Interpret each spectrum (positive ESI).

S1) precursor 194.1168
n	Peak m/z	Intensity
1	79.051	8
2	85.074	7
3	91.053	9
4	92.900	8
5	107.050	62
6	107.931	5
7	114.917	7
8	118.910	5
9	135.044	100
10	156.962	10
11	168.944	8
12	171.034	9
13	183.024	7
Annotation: Composition C11H16NO2+; not identified further. This scan alone may not settle the call. (p = 0.97). Retention time: 3.0 min.
Peak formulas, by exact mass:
- 135.044 C8H7O2+ (C3H9N lost)
- 91.053 C7H7+ (C4H9NO2 lost)

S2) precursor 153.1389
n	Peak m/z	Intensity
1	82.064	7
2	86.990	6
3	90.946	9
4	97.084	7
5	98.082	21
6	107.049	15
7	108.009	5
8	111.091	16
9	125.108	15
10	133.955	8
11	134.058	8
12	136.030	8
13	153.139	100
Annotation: Tentative composition C9H17N2+. Retention time: 2.3 min.

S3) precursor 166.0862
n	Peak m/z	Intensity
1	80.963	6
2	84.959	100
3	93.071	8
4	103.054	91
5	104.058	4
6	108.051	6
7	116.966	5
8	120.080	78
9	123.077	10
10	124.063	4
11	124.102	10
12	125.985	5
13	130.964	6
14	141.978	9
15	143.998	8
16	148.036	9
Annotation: Tentative composition C9H12NO2+. This scan alone may not settle the call. (p = 0.90). Retention time: 1.0 min.
Peak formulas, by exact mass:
- 120.080 C8H10N+ (CH2O2 lost)
- 103.054 C8H7+ (CH5NO2 lost)

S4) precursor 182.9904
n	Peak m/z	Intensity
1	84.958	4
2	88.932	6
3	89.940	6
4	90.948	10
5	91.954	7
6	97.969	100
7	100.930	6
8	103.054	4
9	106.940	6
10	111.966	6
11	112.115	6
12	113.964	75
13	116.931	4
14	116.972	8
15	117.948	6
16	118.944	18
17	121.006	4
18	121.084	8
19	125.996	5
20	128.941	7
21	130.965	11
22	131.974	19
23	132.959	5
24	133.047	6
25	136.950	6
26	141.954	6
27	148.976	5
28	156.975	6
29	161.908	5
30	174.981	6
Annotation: Likely inorganic or metal-containing ion. (p = 0.80). Retention time: 1.7 min.

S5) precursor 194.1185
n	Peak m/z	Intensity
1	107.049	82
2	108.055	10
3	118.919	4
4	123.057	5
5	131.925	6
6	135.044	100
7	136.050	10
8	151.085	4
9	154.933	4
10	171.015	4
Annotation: Composition C11H16NO2+; not identified further. This scan alone may not settle the call. (p = 0.98). Retention time: 2.2 min.
Peak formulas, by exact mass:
- 135.044 C8H7O2+ (C3H9N lost)
- 107.049 C7H7O+ (C4H9NO lost)

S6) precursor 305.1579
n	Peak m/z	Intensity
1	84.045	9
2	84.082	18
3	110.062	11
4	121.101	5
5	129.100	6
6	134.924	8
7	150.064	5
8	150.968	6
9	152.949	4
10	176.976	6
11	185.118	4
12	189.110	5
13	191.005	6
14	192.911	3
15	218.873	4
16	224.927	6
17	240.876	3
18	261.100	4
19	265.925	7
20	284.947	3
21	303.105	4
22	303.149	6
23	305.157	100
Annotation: Fragments with one fitting formula: 121.101 C9H13+, 84.045 C4H6NO+. Formula: undetermined. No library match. Retention time: 2.4 min.

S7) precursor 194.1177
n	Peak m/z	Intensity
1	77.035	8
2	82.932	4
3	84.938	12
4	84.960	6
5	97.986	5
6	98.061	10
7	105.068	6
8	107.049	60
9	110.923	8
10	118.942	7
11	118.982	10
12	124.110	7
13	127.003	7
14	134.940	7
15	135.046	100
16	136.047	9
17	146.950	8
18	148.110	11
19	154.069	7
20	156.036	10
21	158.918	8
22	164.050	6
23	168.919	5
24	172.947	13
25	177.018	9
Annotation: Composition C11H16NO2+; not identified further. Much of the strong signal is not assigned to this ion. Retention time: 1.5 min.

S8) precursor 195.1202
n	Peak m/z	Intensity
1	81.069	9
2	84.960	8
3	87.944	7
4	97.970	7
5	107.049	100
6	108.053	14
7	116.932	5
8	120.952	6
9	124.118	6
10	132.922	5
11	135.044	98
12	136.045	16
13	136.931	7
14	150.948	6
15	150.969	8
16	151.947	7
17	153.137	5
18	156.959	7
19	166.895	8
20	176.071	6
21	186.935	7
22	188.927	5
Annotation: Tentative composition C11H16NO2+. What was isolated is the M+1 isotope of that ion. (p = 0.80). Retention time: 1.4 min.

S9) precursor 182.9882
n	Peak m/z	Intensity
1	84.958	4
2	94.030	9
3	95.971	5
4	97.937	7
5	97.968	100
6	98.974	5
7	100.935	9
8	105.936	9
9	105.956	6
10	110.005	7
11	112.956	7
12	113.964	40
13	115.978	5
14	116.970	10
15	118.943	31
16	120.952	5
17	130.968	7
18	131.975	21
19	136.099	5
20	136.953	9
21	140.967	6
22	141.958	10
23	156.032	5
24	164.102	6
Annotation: Likely inorganic or metal-containing ion. (p = 0.80). Retention time: 1.6 min.

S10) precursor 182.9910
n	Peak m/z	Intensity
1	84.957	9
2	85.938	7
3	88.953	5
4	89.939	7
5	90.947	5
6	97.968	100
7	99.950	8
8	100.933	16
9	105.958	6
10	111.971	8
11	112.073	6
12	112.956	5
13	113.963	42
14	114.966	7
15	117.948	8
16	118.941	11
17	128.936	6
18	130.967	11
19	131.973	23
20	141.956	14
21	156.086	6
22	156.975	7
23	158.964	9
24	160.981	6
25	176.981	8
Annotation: Likely inorganic or metal-containing ion. (p = 0.80). Retention time: 1.3 min.

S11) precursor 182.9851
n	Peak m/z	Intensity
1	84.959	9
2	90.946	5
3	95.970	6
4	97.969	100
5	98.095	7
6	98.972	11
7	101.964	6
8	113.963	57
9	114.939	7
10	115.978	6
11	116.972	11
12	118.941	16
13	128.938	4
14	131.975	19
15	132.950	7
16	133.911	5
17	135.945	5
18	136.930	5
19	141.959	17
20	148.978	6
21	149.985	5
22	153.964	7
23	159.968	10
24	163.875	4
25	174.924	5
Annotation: Likely inorganic or metal-containing ion. (p = 0.80). Retention time: 1.2 min.

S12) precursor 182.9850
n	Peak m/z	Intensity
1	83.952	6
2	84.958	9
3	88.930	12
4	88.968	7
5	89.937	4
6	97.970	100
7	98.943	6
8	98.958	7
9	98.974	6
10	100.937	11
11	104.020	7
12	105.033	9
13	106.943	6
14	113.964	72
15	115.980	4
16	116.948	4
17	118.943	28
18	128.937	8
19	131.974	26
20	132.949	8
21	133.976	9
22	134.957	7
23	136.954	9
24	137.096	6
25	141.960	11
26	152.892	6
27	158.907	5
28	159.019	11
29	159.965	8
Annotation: Likely inorganic or metal-containing ion. (p = 0.80). Retention time: 1.7 min.

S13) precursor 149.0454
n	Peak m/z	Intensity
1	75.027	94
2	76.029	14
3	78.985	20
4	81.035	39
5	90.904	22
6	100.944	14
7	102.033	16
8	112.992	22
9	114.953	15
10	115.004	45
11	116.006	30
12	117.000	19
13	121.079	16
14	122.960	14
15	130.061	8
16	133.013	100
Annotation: Composition C6H13S2+; not identified further. Much of the strong signal is not assigned to this ion. Retention time: 2.9 min.

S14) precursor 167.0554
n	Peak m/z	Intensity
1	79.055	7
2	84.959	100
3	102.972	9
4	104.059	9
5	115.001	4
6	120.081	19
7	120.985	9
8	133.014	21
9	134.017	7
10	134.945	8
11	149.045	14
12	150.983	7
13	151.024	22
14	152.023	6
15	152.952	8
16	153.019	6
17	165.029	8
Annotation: Mass differences fit H2O to 149.045. Formula: undetermined. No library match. Retention time: 2.9 min.

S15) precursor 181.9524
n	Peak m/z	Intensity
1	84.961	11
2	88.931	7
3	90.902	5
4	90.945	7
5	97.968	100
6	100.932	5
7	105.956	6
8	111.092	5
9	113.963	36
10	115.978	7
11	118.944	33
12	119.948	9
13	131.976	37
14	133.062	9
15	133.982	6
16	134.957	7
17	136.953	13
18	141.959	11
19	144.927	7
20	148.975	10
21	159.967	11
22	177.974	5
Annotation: Likely inorganic or metal-containing ion. (p = 0.65). Retention time: 1.8 min.

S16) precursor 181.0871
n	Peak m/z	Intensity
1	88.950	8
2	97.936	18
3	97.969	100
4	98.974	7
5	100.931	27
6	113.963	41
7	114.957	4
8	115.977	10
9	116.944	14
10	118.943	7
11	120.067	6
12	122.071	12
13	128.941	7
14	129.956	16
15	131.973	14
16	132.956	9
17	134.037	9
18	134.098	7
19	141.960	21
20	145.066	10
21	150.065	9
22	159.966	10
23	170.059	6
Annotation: Tentative composition C10H13O3+. This scan alone may not settle the call. Much of the strong signal is not assigned to this ion. Retention time: 1.3 min.

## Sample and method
MS platform: maXis
Run type: blank
Method: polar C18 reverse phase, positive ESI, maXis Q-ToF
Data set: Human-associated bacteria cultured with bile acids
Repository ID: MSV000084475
